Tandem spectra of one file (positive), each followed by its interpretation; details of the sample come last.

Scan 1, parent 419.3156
[57.0706, 0.50][C4H9+] [71.0862, 1.00][C5H11+] [85.1018, 0.51][C6H13+] [149.0235, 0.95][C8H5O3+] [221.2238, 0.06]
Result: Ion C26H43O4+, likely [M+H]+ of C26H42O4; structure open. Likely class: Benzene and substituted derivatives. Confidence 0.98. Elutes at 14.8 min.
Candidates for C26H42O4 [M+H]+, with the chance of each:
Diisononyl phthalate, CC(C)CCCCCCOC(=O)c1ccccc1C(=O)OCCCCCCC(C)C: 0.30
Bis(3,5,5-trimethylhexyl) phthalate, CC(CCOC(=O)c1ccccc1C(=O)OCCC(C)CC(C)(C)C)CC(C)(C)C: 0.05
bis(2,4-dimethylheptyl) benzene-1,2-dicarboxylate, CCCC(C)CC(C)COC(=O)c1ccccc1C(=O)OCC(C)CC(C)CCC: 0.03
other: 0.62

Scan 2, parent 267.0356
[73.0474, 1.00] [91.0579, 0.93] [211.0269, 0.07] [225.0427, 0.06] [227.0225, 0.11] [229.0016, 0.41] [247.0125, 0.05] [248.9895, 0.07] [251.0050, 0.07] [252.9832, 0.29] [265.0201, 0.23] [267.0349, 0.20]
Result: Reads as inorganic or metal-containing ion. A better scan would help confirm this. Confidence 0.74. Elutes at 14.7 min.

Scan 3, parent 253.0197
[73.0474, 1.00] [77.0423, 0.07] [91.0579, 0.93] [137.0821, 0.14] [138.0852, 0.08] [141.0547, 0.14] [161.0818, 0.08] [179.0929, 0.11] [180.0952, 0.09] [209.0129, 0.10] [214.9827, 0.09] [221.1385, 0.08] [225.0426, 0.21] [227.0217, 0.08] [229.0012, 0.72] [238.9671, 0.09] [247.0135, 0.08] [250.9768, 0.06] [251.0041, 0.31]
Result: Reads as iron adduct ion (FeC7H17O4S+). Confidence 0.92. Elutes at 14.8 min.

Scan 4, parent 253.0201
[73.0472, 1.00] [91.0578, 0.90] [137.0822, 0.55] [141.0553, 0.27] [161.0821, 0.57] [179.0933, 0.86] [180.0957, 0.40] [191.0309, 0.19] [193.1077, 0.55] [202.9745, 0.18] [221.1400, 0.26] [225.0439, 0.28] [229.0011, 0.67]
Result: Reads as iron adduct ion (FeC7H17O4S+). A better scan would help confirm this. Confidence 0.90. Elutes at 14.7 min.

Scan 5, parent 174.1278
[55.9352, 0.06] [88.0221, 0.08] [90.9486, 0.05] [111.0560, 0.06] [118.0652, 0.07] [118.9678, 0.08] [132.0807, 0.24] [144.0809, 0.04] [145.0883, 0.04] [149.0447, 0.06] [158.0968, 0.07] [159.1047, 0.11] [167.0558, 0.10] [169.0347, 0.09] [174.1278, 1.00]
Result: [M+H]+ of C12H15N, probably 2,2,4-Trimethyl-1,2-dihydroquinoline, CC1=CC(C)(C)Nc2ccccc21. Elutes at 14.6 min.

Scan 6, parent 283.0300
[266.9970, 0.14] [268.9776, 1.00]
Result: Reads as inorganic or metal-containing ion. Confidence 0.80. Elutes at 14.6 min.

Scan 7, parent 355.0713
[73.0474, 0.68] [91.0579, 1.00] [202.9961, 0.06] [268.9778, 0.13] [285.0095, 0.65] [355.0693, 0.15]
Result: Reads as siloxane background ion. Confidence 0.95. Elutes at 14.8 min.

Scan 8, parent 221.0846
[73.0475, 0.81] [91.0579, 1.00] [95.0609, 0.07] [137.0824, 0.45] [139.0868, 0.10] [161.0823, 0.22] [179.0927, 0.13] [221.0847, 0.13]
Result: Reads as metal adduct ion. Confidence 0.97. Elutes at 14.8 min.

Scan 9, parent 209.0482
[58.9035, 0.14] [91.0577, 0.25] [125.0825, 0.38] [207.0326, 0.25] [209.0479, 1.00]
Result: Reads as metal adduct ion. A better scan would help confirm this. Confidence 0.95. Elutes at 14.5 min.

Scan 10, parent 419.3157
[57.0706, 0.47][C4H9+] [71.0861, 1.00][C5H11+] [85.1015, 0.47][C6H13+] [149.0233, 0.97][C8H5O3+]
Result: Ion C26H43O4+, likely [M+H]+ of C26H42O4; structure open. Likely class: Benzene and substituted derivatives. Confidence 0.98. Elutes at 14.5 min.
Candidates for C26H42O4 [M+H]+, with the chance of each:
Diisononyl phthalate, CC(C)CCCCCCOC(=O)c1ccccc1C(=O)OCCCCCCC(C)C: 0.30
Bis(3,5,5-trimethylhexyl) phthalate, CC(CCOC(=O)c1ccccc1C(=O)OCCC(C)CC(C)(C)C)CC(C)(C)C: 0.05
bis(2,4-dimethylheptyl) benzene-1,2-dicarboxylate, CCCC(C)CC(C)COC(=O)c1ccccc1C(=O)OCC(C)CC(C)CCC: 0.03
other: 0.62

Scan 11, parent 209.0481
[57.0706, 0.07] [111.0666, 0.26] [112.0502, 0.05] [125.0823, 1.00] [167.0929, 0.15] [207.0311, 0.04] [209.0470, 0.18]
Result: Reads as metal adduct ion. A better scan would help confirm this. Confidence 0.95. Elutes at 14.7 min.

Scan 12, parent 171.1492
[55.0549, 0.10][C4H7+] [72.0450, 0.86][C3H6NO+] [72.0813, 0.08][C4H10N+] [83.0861, 0.28][C6H11+] [89.0714, 1.00][C3H9N2O+] [100.1124, 0.28][C6H14N+] [113.1074, 0.07][C6H13N2+] [116.9717, 0.05] [142.1467, 0.05] [147.9685, 0.08] [154.1333, 0.04] [171.1491, 0.83][C9H19N2O+ precursor]
Result: Ion C9H19N2O+, likely [M+H]+ of C9H18N2O; structure open. Confidence 0.88. Elutes at 14.5 min.
Candidates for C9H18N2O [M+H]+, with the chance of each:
3-Cyclohexyl-1,1-dimethylurea, CN(C)C(=O)NC1CCCCC1: 0.15
other: 0.85

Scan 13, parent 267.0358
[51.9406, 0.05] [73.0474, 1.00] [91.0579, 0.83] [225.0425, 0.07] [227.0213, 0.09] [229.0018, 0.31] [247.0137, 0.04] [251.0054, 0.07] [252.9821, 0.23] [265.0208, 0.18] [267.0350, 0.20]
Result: Reads as inorganic or metal-containing ion. A better scan would help confirm this. Confidence 0.67. Elutes at 14.6 min.

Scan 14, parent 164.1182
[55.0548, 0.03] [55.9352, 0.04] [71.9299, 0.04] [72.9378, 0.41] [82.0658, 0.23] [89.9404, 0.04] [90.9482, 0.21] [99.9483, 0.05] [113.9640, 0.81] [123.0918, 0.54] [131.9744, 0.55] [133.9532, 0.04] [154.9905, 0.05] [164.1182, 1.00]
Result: Composition C9H14N3+; not identified further. A better scan would help confirm this. Much of the strong signal is not assigned to this ion. Elutes at 14.6 min.

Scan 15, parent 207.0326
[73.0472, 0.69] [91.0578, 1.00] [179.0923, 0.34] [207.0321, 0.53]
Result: Reads as metal adduct ion. A better scan would help confirm this. Confidence 0.87. Elutes at 14.5 min.

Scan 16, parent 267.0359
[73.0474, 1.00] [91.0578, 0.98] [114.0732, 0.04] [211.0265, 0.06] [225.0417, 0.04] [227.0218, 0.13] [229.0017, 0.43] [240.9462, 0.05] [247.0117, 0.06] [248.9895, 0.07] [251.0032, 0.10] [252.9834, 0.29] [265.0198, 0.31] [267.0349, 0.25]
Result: Reads as metal adduct ion. A better scan would help confirm this. Confidence 0.95. Elutes at 14.5 min.

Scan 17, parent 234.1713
[57.0706, 0.32][C4H9+] [69.0454, 0.04][C3H5N2+] [95.0610, 0.15][C5H7N2+] [96.0560, 0.05][C4H6N3+] [98.0968, 0.07][C6H12N+] [120.0563, 0.09][C6H6N3+] [137.0824, 0.82][C6H9N4+] [161.0822, 1.00][C8H9N4+] [178.1091, 0.32][C8H12N5+] [179.0924, 0.08] [193.1084, 0.05] [202.1089, 0.07] [211.0281, 0.05] [227.0224, 0.14] [234.1701, 0.21][C12H20N5+ precursor]
Result: Ion C12H20N5+, likely [M+H]+ of C12H19N5; structure open. Confidence 0.75. Elutes at 14.7 min.

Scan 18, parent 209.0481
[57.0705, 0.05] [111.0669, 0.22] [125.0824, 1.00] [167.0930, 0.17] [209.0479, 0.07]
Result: Reads as siloxane background ion. A better scan would help confirm this. Confidence 0.93. Elutes at 14.8 min.

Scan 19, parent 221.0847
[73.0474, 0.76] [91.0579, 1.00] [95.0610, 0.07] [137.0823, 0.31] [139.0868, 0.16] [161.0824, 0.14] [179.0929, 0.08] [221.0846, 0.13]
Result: Reads as metal adduct ion. Confidence 0.97. Elutes at 14.7 min.

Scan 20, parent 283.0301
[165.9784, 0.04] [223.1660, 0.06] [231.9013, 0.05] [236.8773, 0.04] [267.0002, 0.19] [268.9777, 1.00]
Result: Reads as inorganic or metal-containing ion. Confidence 0.65. Elutes at 14.7 min.

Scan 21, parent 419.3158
[57.0706, 0.49][C4H9+] [71.0861, 1.00][C5H11+] [85.1017, 0.47][C6H13+] [149.0234, 0.90][C8H5O3+]
Result: Ion C26H43O4+, likely [M+H]+ of C26H42O4; structure open. Likely class: Benzene and substituted derivatives. Confidence 0.98. Elutes at 14.6 min.
Candidates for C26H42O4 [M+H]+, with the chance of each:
Diisononyl phthalate, CC(C)CCCCCCOC(=O)c1ccccc1C(=O)OCCCCCCC(C)C: 0.30
Bis(3,5,5-trimethylhexyl) phthalate, CC(CCOC(=O)c1ccccc1C(=O)OCCC(C)CC(C)(C)C)CC(C)(C)C: 0.05
bis(2,4-dimethylheptyl) benzene-1,2-dicarboxylate, CCCC(C)CC(C)COC(=O)c1ccccc1C(=O)OCC(C)CC(C)CCC: 0.03
other: 0.62

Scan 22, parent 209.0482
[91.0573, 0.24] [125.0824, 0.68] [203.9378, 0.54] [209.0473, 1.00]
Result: Reads as metal adduct ion. A better scan would help confirm this. Confidence 0.95. Elutes at 14.6 min.

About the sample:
Acquired on: Q Exactive HF
Preparation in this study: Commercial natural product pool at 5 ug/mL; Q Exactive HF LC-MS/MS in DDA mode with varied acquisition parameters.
Dose: 5 ug/mL
Method: DDA, MS2 resolution 15K
Material: commercial natural products pool
Title: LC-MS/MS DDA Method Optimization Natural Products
Keywords: Natural compounds, Parameters, DDA
